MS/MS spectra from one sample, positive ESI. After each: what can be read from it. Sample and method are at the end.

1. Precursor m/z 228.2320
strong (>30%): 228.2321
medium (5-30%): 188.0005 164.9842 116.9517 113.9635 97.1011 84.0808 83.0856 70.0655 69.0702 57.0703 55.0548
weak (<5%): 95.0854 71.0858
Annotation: Ion C14H30NO+, likely [M+H]+ of C14H29NO; structure open. RT 472 s.
Structure candidates for C14H29NO [M+H]+, most likely first: N-tetradecylidenehydroxylamine, CCCCCCCCCCCCCC=NO (12%); other (88%)
Fragment ions: 55.0548 C4H7+; 57.0703 C4H9+; 69.0702 C5H9+; 70.0655 C4H8N+; 71.0858 C5H11+; 83.0856 C6H11+; 84.0808 C5H10N+; 95.0854 C7H11+; 97.1011 C7H13+; 228.2321 precursor

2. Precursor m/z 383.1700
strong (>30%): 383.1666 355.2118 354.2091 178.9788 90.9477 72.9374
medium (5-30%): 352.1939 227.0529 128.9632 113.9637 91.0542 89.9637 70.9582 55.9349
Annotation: Probably not a sample metabolite as such: iron adduct ion, FeC13H33N3O6+. This scan alone may not settle the call. RT 467 s.

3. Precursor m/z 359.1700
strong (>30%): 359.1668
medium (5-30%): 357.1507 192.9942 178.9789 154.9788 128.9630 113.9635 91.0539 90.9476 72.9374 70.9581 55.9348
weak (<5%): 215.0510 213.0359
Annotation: Probably not a sample metabolite as such: iron adduct ion, FeC17H35O2S+. RT 472 s.

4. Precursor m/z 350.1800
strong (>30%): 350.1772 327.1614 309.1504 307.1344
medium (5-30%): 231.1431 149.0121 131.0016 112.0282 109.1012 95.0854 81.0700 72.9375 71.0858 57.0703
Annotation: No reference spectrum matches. No confident formula. Small ions: 109.1012 C8H13+, 95.0854 C7H11+, 81.0700 C6H9+, 71.0858 C5H11+, 57.0703 C4H9+. RT 464 s.

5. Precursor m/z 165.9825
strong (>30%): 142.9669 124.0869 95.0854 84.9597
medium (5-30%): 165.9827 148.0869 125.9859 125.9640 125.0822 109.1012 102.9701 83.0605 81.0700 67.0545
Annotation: Likely inorganic or metal-containing ion. This scan alone may not settle the call. RT 466 s.

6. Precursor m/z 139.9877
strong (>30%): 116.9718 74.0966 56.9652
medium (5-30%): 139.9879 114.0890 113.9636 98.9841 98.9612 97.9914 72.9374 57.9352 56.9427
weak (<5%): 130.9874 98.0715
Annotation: Likely inorganic or metal-containing ion. RT 470 s.

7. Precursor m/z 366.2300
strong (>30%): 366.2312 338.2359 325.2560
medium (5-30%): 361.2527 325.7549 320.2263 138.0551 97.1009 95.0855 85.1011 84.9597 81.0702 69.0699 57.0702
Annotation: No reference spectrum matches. No confident formula. Losses from the precursor: CO to 338.2359. Small ions: 138.0551 C7H8NO2+, 97.1009 C7H13+, 95.0855 C7H11+, 85.1011 C6H13+, 81.0702 C6H9+, 69.0699 C5H9+, 57.0702 C4H9+. RT 471 s.

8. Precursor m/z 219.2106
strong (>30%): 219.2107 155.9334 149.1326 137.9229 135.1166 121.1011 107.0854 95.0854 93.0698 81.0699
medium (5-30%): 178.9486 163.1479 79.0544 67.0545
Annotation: Ion formula C16H27+; adduct and structure open. RT 464 s.
Fragment ions: 67.0545 C5H7+; 79.0544 C6H7+; 81.0699 C6H9+; 93.0698 C7H9+; 95.0854 C7H11+; 107.0854 C8H11+; 121.1011 C9H13+; 135.1166 C10H15+; 149.1326 C11H17+; 163.1479 C12H19+; 219.2107 precursor

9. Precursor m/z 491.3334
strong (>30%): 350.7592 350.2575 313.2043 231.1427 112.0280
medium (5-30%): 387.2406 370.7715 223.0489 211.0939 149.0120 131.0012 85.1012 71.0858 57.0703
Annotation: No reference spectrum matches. No confident formula. Small ions: 85.1012 C6H13+, 71.0858 C5H11+, 57.0703 C4H9+. RT 465 s.

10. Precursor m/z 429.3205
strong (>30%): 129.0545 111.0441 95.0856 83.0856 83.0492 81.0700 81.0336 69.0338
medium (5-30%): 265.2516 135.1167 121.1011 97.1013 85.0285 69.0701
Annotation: [M+H]+ of C24H44O6; a weak lead is Sorbitan monooleate, CCCCCCCCC=CCCCCCCCC(=O)OCC(O)C1OCC(O)C1O or something close to it. RT 464 s.
Structure candidates for C24H44O6 [M+H]+, most likely first: Sorbitan monooleate, CCCCCCCCC=CCCCCCCCC(=O)OCC(O)C1OCC(O)C1O (50%); CCCCCCCCC=CCCCCCCCC(=O)OC(CO)C1OCC(O)C1O (5%); other (45%)
Fragment ions: 69.0338 C4H5O+; 69.0701 C5H9+; 81.0336 C5H5O+; 81.0700 C6H9+; 83.0492 C5H7O+; 83.0856 C6H11+; 85.0285 C4H5O2+; 95.0856 C7H11+; 97.1013 C7H13+; 111.0441 C6H7O2+; 121.1011 C9H13+; 129.0545 C6H9O3+; 135.1167 C10H15+; 265.2516 C18H33O+

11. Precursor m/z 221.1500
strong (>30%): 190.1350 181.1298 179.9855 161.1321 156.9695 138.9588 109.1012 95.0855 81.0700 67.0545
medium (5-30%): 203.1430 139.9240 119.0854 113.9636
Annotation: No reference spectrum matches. No confident formula. Small ions: 109.1012 C8H13+, 95.0855 C7H11+, 81.0700 C6H9+, 67.0545 C5H7+. RT 473 s.

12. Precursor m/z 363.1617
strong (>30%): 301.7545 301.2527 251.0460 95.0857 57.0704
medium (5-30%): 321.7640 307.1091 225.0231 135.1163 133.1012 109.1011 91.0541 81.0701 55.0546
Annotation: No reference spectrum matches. No confident formula. Small ions: 135.1163 C10H15+, 133.1012 C10H13+, 109.1011 C8H13+, 95.0857 C7H11+, 91.0541 C7H7+, 81.0701 C6H9+, 57.0704 C4H9+, 55.0546 C4H7+. RT 473 s.

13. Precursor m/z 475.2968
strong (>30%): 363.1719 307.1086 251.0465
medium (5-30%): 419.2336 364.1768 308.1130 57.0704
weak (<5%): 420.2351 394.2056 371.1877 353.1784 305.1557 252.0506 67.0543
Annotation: Ion C28H44O4P+, likely [M+H]+ of C28H43O4P; structure open. Class: Organic phosphoric acids and derivatives. RT 473 s.
Structure candidates for C28H43O4P [M+H]+, most likely first: bis(2,4-ditert-butylphenyl) hydrogen phosphate, CC(C)(C)c1ccc(OP(=O)(O)Oc2ccc(C(C)(C)C)cc2C(C)(C)C)c(C(C)(C)C)c1 (30%); bis(2,6-ditert-butylphenyl) hydrogen phosphate, CC(C)(C)c1cccc(C(C)(C)C)c1OP(=O)(O)Oc1c(C(C)(C)C)cccc1C(C)(C)C (7%); CC(C)(C)CC(C)(C)c1ccc(OP(=O)(O)Oc2ccc(C(C)(C)CC(C)(C)C)cc2)cc1 (4%); bis(3,5-ditert-butylphenyl) hydrogen phosphate, CC(C)(C)c1cc(OP(=O)(O)Oc2cc(C(C)(C)C)cc(C(C)(C)C)c2)cc(C(C)(C)C)c1 (3%); other (56%)
Fragment ions: 57.0704 C4H9+; 251.0465 C12H12O4P+; 307.1086 C16H20O4P+; 363.1719 C20H28O4P+; 419.2336 C24H36O4P+

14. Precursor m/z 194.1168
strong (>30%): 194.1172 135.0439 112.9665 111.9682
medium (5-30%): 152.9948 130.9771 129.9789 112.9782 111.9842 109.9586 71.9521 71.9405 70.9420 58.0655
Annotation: Tentatively (4-carboxyphenyl)methyl-trimethylazanium, C[N+](C)(C)Cc1ccc(C(=O)O)cc1 (C11H16NO2, [M]+). RT 471 s.

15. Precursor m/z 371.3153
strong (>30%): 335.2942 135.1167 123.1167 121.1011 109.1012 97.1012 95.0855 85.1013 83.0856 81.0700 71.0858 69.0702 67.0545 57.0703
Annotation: [M+H]+ of C22H42O4; probably Docosanedioate, O=C(O)CCCCCCCCCCCCCCCCCCCCC(=O)O or a near isomer. Class: Fatty Acyls. RT 473 s.
Structure candidates for C22H42O4 [M+H]+, most likely first: Docosanedioate, O=C(O)CCCCCCCCCCCCCCCCCCCCC(=O)O (70%); other (30%)
Fragment ions: 57.0703 C4H9+; 67.0545 C5H7+; 69.0702 C5H9+; 71.0858 C5H11+; 81.0700 C6H9+; 83.0856 C6H11+; 85.1013 C6H13+; 95.0855 C7H11+; 97.1012 C7H13+; 109.1012 C8H13+; 121.1011 C9H13+; 123.1167 C9H15+; 135.1167 C10H15+; 335.2942 C22H39O2+

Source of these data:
Organism: Mus musculus
Mass spectrometer: Q Exactive
Sample metadata: strain: C57BL/6N; extract: methanol-water (4:1); treatment: sleep deprivation; method: C18 reverse phase, positive mode, Q Exactive; material: serum
Study: ONR Primary - plasma
